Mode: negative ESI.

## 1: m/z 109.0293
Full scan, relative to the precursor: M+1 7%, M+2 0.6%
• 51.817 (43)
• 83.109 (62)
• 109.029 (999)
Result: Ion formula C6H5O2-; adduct and structure open. Possibly formed in the source. Eluted at 133 s. CE 15.

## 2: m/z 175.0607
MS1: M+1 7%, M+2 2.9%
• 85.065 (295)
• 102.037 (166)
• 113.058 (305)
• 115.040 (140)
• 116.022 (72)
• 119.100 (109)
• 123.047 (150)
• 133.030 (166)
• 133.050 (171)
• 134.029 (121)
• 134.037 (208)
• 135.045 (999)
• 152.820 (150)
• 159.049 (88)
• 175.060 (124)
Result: Best ion formula, uncertain: C7H11O5-. Some main peaks are unassigned, so the spectrum may be mixed. Eluted at 135 s. CE 15.

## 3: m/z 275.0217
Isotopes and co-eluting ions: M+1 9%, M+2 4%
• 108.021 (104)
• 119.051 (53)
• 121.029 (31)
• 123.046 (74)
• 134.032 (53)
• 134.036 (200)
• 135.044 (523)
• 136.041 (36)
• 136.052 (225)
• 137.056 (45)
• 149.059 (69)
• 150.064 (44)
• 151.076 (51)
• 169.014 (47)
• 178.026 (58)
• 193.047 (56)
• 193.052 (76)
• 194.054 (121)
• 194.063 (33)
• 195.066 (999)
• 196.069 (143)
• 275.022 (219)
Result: [M-H]- of C10H12O7S; a weak lead is Dihydro-ferulic acid sulfate, COc1cc(CCC(=O)O)ccc1OS(=O)(=O)O or something close to it. Class: Phenylpropanoic acids. Eluted at 138 s. CE 15.
Assigned peaks: 119.051 = C8H7O- (loss of C2H4O6S) | 123.046 = C7H7O2- (loss of C3H4O5S) | 135.044 = C8H7O2- (loss of C2H4O5S) | 149.059 = C9H9O2- (loss of CH2O5S) | 151.076 = C9H11O2- (loss of CO5S) | 169.014 = C7H5O5- (loss of C3H6O2S) | 193.052 = C10H9O4- (loss of H2O3S) | 195.066 = C10H11O4- (loss of SO3) | 275.022 = C10H11O7S- (precursor)
Structure candidates for C10H12O7S [M-H]-, most likely first: 0.23 Dihydro-ferulic acid sulfate, COc1cc(CCC(=O)O)ccc1OS(=O)(=O)O | 0.09 COc1ccc(CCC(=O)O)cc1OS(=O)(=O)O | 0.68 other

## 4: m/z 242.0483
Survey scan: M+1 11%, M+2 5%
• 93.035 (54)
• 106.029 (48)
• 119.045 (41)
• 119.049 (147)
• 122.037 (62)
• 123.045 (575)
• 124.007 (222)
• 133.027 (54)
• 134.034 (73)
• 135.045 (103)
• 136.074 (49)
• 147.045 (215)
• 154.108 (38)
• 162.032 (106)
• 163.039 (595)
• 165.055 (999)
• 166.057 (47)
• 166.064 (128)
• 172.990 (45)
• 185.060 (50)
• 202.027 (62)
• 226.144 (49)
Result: Tentatively phenylacetyltaurine, O=C(Cc1ccccc1)NCCS(=O)(=O)O (C10H13NO4S, [M-H]-). Class: Benzene and substituted derivatives. This scan alone may not settle the call. Eluted at 139 s. CE 15.
Assigned peaks: 93.035 = C6H5O- (loss of C4H7NO3S) | 106.029 = C6H4NO- (loss of C4H8O3S) | 119.049 = C8H7O- (loss of C2H5NO3S) | 123.045 = C7H7O2- (loss of C3H5NO2S) | 124.007 = C2H6NO3S- (loss of C8H6O) | 135.045 = C8H7O2- (loss of C2H5NO2S) | 147.045 = C9H7O2- (loss of CH5NO2S) | 163.039 = C9H7O3- (loss of CH5NOS) | 165.055 = C9H9O3- (loss of CH3NOS) | 172.990 = C6H5O4S- (loss of C4H7N)
Structure candidates for C10H13NO4S [M-H]-, most likely first: 0.69 phenylacetyltaurine, O=C(Cc1ccccc1)NCCS(=O)(=O)O | 0.31 other

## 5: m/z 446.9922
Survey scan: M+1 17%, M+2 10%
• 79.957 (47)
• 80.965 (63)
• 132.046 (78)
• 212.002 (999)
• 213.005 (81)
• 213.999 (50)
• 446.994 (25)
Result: Formula candidates: C13H11N4O10S2-, score 0.14. Eluted at 147 s. CE 15.

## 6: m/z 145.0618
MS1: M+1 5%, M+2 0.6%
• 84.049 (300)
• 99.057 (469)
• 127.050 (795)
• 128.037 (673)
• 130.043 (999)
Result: Ion formula C5H9N2O3-; adduct and structure open. Eluted at 147 s. CE 15.

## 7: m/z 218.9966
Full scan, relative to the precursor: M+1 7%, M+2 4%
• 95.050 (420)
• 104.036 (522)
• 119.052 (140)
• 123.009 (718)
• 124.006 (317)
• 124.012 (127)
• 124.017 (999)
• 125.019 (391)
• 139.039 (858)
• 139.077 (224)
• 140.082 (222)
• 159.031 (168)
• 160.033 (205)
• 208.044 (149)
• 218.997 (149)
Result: Best ion formula, uncertain: C7H7O6S-. Eluted at 148 s. CE 15.
Assigned peaks: 95.050 = C6H7O- (loss of CO5S) | 139.039 = C7H7O3- (loss of SO3) | 159.031 = C6H7O5- (loss of COS) | 218.997 = C7H7O6S- (precursor)
Structure candidates for C7H8O6S [M-H]-, most likely first: 0.17 2-methylpyrogallol sulfate, COc1c(O)cccc1OS(=O)(=O)O | 0.14 Methylpyrogallol sulfate 2, COc1cccc(OS(=O)(=O)O)c1O | 0.05 2,5-dihydroxy-3-methoxybenzenesulfonic acid, COc1cc(O)cc(S(=O)(=O)O)c1O | 0.64 other

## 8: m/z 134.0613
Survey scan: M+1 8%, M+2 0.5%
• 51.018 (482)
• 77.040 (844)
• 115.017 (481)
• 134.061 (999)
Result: Ion formula C8H8NO-; adduct and structure open. Possibly formed in the source. Eluted at 150 s. CE 15.

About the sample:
MS platform: Waters SYNAPT G2-S
